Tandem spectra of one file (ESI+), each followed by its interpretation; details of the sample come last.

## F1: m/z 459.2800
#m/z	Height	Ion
70.0653	23	C4H8N+
72.0810	51	C4H10N+
74.0603	3
84.0444	4
84.0808	3
86.0964	100	C5H12N+
87.0998	6
110.0712	7	C5H8N3+
120.0808	8	C8H10N+
132.1021	5	C6H14NO2+
136.0758	6	C8H10NO+
173.1284	4
183.1157	5	C14H15+
185.1651	8	C10H21N2O+
187.1107	6
197.1293	3
201.1236	12	C9H17N2O3+
213.1597	5	C11H21N2O2+
215.1029	3
215.1422	4	C15H19O+
229.1181	16	C10H17N2O4+
231.1700	13	C11H23N2O3+
Best ion formula, uncertain: C21H39N4O7+. RT = 152 s

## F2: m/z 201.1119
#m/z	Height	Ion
55.0551	3
59.0500	5	C3H7O+
67.0545	50	C5H7+
71.0500	3
81.0708	5	C6H9+
83.0856	5	C6H11+
86.0965	8
91.0552	3
93.0709	3
95.0854	5	C7H11+
109.1012	100	C8H13+
110.1045	13
114.0562	3
119.0855	9	C9H11+
124.0769	3
137.0962	7	C9H13O+
155.1066	21	C9H15O2+
157.0781	4
173.1171	66	C9H17O3+
174.0939	14
174.1232	9
191.0733	4
Tentatively Camphoric acid, CC1(C(=O)O)CCC(C(=O)O)C1(C)C (C10H16O4, [M+H]+). RT = 152 s.
Structure candidates for C10H16O4 [M+H]+, most likely first: Camphoric acid, CC1(C(=O)O)CCC(C(=O)O)C1(C)C (0.62); something else (0.38)

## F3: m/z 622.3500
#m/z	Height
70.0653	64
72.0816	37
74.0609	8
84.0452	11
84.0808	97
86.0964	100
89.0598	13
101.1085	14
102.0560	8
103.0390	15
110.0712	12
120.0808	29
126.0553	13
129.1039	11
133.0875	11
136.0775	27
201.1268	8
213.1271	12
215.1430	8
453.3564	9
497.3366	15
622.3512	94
Small ions: 120.0808 C8H10N+, 103.0390 C4H7O3+, 102.0560 C4H8NO2+, 101.1085 C5H13N2+, 89.0598 C4H9O2+, 86.0964 C5H12N+, 84.0808 C5H10N+, 84.0452 C4H6NO+, 74.0609 C3H8NO+, 72.0816 C4H10N+, 70.0653 C4H8N+. Often a marker: 120.0808 (phenylalanine immonium), 86.0964 (leucine or isoleucine immonium), 84.0808 (lysine or pipecolate immonium); isomers are possible. RT = 153 s

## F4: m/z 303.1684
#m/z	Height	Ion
70.0653	4
86.0964	10	C5H12N+
120.0808	4
124.0757	26	C7H10NO+
126.0219	7
138.0913	4
164.0704	7	C9H10NO2+
180.1018	100	C10H14NO2+
181.1052	13
Best ion formula, uncertain: C17H23N2O3+. RT = 153 s

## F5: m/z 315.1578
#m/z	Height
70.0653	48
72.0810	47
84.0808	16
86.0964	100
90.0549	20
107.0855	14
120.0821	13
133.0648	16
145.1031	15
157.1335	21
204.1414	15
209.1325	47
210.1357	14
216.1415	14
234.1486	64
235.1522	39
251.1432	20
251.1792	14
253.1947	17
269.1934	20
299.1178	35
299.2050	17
Neutral losses: CH2O2 + H2O to 251.1432. Small ions: 107.0855 C8H11+, 90.0549 C3H8NO2+, 86.0964 C5H12N+, 84.0808 C5H10N+, 72.0810 C4H10N+, 70.0653 C4H8N+. Often a marker: 86.0964 (leucine or isoleucine immonium), 84.0808 (lysine or pipecolate immonium), 70.0653 (proline immonium); isomers are possible. RT = 154 s

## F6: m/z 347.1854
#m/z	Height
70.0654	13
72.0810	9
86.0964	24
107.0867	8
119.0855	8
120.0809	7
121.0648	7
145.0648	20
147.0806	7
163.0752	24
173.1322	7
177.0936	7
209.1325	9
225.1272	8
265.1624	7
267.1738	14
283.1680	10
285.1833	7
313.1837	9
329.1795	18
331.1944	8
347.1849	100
Candidate ion formulas, none certain: C21H23N4O+ (81% of fragment height). Neutral losses: CH2O2 + H2O to 283.1680. Small ions: 173.1322 C13H17+, 120.0809 C8H10N+, 119.0855 C9H11+, 107.0867 C8H11+, 86.0964 C5H12N+, 72.0810 C4H10N+, 70.0654 C4H8N+. Often a marker: 120.0809 (phenylalanine immonium), 86.0964 (leucine or isoleucine immonium), 70.0654 (proline immonium); isomers are possible. RT = 154 s

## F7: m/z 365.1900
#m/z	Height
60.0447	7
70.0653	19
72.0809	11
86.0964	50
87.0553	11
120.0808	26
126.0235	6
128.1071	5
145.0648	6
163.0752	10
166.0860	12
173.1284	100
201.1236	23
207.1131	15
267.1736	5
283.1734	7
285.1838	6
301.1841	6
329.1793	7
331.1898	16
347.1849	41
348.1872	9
Small ions: 120.0808 C8H10N+, 87.0553 C3H7N2O+, 86.0964 C5H12N+, 72.0809 C4H10N+, 70.0653 C4H8N+, 60.0447 C2H6NO+. Often a marker: 120.0808 (phenylalanine immonium), 86.0964 (leucine or isoleucine immonium), 70.0653 (proline immonium); isomers are possible. RT = 155 s

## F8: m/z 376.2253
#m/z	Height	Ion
70.0653	62	C4H8N+
72.0810	38	C4H10N+
86.0964	100	C5H12N+
104.0527	5
116.0706	4
120.0808	34	C8H10N+
126.0220	6
166.0861	7	C9H12NO2+
172.1154	5
183.1493	12	C10H19N2O+
185.1649	63	C10H21N2O+
211.1443	4	C11H19N2O2+
213.1598	22	C11H21N2O2+
217.1355	19
219.1496	4	C13H19N2O+
229.1544	28	C11H21N2O3+
233.1655	6	C14H21N2O+
245.1291	8	C14H17N2O2+
257.1032	4
263.1391	7	C14H19N2O3+
279.1692	4
376.2241	5	precursor
Ion C20H30N3O4+, likely [M+H]+ of C20H29N3O4; structure open. RT = 156 s

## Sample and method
Organism or sample type: Mus musculus
Mass spectrometer: Q Exactive
Time: age 12.5 weeks
Treatment: intermittent hypoxia and hypercapnia
Method: RPLC positive mode Q Exactive
Material: feces
Genotype: Ldlr knockout
Medium: high-fat diet
Health: obstructive sleep apnea model
Project: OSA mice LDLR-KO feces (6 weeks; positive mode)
